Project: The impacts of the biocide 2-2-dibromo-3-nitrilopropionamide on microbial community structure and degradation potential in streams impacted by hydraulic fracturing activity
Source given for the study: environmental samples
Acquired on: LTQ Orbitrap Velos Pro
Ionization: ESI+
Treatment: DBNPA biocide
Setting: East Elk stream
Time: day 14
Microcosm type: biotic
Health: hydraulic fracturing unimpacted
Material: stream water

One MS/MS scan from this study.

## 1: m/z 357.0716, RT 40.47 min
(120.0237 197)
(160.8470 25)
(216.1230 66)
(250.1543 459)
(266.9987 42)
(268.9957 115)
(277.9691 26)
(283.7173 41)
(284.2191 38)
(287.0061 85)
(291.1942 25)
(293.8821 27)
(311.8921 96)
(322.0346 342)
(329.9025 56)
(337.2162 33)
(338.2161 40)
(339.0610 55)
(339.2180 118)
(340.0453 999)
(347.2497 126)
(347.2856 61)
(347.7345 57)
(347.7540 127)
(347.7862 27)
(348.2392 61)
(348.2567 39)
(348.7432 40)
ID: Mass differences fit NH3 to 340.0453, H2O + NH3 to 322.0346.
